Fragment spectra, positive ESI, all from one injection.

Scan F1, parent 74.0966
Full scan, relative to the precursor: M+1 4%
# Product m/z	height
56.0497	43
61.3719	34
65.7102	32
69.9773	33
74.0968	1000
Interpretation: Ion formula probably C4H12N+. A better scan would help confirm this. It comes off at 5.7 min. CE 35.

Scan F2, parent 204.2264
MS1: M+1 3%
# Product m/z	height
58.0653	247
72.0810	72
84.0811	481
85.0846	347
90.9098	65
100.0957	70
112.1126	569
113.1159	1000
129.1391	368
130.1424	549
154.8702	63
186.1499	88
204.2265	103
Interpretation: The ion is C10H27N4+. The selected precursor is its M+1 isotope peak. It comes off at 5.8 min. CE 35.

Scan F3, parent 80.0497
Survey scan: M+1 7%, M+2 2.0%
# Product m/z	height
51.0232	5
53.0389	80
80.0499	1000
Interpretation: The ion is C5H6N+. It comes off at 5.7 min. CE 35.
Annotated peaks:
80.0499 C5H6N+ precursor
53.0389 C4H5+ loss of HCN
51.0232 C4H3+ loss of CH3N

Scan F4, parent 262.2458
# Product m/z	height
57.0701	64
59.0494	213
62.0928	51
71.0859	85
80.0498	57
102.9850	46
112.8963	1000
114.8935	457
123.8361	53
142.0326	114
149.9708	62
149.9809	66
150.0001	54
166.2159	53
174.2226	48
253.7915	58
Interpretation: The ion is C15H33O3+. The selected precursor is its M+1 isotope peak. The spectrum may be mixed. It comes off at 5.8 min. CE 35.

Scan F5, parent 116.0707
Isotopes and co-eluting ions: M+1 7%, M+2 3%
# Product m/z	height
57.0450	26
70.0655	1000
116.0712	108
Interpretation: Ion C5H10NO2+, likely [M+H]+ of C5H9NO2; structure open. Likely class: Carboxylic acids and derivatives. A better scan would help confirm this. It comes off at 5.8 min. CE 35.
Possible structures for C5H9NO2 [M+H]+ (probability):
Proline, O=C(O)C1CCCN1, p=0.33
other, p=0.67
Annotated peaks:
116.0712 C5H10NO2+ precursor
70.0655 C4H8N+ loss of CH2O2

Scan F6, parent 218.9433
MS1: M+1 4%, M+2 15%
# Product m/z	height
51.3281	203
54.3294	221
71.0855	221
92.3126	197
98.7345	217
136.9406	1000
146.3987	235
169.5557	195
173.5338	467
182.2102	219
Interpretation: Reads as inorganic or metal-containing ion. A better scan would help confirm this. It comes off at 5.7 min. CE 35.

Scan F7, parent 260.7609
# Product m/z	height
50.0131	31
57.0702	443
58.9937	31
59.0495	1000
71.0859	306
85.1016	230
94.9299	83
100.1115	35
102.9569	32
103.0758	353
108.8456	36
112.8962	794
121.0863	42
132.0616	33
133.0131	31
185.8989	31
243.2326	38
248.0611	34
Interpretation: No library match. No confident formula. Low-mass fragments fit 59.0495 C3H7O+, 57.0702 C4H9+. The spectrum may be mixed. It comes off at 5.7 min. CE 35.

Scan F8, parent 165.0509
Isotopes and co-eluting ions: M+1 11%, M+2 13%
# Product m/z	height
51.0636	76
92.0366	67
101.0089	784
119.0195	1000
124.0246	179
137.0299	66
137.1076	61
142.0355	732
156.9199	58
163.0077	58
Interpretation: Likely magnesium adduct ion: MgC6H9N2O2+. It comes off at 5.8 min. CE 35.

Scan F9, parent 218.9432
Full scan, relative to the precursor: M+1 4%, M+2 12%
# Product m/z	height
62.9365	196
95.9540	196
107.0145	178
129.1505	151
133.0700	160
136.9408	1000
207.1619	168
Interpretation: Reads as inorganic or metal-containing ion. A better scan would help confirm this. It comes off at 5.8 min. CE 35.

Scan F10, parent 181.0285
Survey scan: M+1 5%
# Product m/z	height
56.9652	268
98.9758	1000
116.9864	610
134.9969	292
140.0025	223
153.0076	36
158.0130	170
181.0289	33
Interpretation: Reads as inorganic or metal-containing ion. It comes off at 5.8 min. CE 35.

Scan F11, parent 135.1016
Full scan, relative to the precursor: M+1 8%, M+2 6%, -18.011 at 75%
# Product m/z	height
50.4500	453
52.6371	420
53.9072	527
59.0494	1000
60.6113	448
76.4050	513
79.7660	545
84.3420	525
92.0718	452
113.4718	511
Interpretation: Ion C6H15O3+, likely [M+H]+ of C6H14O3; structure open. Some main peaks are unassigned, so the spectrum may be mixed. It comes off at 5.7 min. CE 35.

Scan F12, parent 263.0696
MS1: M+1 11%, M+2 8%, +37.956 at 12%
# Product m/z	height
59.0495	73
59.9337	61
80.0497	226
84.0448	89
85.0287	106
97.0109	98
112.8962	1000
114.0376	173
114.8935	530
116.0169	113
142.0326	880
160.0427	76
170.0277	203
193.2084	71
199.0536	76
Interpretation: Ion formula probably C9H15N2O5S+. It comes off at 5.7 min. CE 35.
Possible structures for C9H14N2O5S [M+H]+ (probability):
O=CCCC(=O)NC(CS)C(=O)NCC(=O)O (in silico), p=0.13
other, p=0.87
Annotated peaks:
199.0536 C8H11N2O2S+ loss of CH2O2 + H2O
170.0277 C7H8NO2S+ loss of C2H7NO3
160.0427 C6H10NO2S+
142.0326 C6H8NOS+
116.0169 C4H6NOS+
114.0376 C5H8NS+
97.0109 C5H5S+
85.0287 C4H5O2+
84.0448 C4H6NO+
80.0497 C5H6N+
59.0495 C3H7O+

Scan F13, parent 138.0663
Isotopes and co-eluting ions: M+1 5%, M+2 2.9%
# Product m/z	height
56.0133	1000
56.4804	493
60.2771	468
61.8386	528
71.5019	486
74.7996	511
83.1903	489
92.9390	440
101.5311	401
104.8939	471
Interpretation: The ion is C6H8N3O+. Some main peaks are unassigned, so the spectrum may be mixed. It comes off at 5.8 min. CE 35.

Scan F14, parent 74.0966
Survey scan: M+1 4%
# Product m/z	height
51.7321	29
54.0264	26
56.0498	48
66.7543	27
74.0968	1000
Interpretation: Ion formula probably C4H12N+. A better scan would help confirm this. It comes off at 5.7 min. CE 35.

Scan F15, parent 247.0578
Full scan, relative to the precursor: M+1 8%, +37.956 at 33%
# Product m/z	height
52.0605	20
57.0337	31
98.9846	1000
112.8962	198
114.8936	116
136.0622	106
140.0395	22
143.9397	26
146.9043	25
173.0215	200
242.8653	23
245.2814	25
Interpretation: Ion formula probably C6H16O8P+. A better scan would help confirm this. It comes off at 5.7 min. CE 35.
Possible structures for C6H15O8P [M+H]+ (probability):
glycero-3-phospho-(1'-glycerol), O=P(O)(OCC(O)CO)OCC(O)CO, p=0.29
bis(1,3-dihydroxypropan-2-yl) hydrogen phosphate, O=P(O)(OC(CO)CO)OC(CO)CO, p=0.05
other, p=0.66
Annotated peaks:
173.0215 C3H10O6P+ loss of C3H6O2
98.9846 H4O4P+

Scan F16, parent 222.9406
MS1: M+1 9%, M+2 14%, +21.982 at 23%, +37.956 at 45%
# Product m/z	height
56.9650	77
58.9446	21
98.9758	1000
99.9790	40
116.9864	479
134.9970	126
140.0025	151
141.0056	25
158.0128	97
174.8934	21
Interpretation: Reads as inorganic or metal-containing ion. It comes off at 5.7 min. CE 35.

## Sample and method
Sample origin: Vibrio cholerae
Mass spectrometer: Thermo Fusion Orbitrap
Study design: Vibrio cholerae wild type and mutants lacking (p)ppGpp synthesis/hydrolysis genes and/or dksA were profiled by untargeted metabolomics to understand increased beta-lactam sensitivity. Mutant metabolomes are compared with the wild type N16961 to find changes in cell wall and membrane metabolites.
Sample: strain: N16961 background; material: bacterial cells; genotype: wild type; method: hilic pos; sample source: Bacterial origin
Study: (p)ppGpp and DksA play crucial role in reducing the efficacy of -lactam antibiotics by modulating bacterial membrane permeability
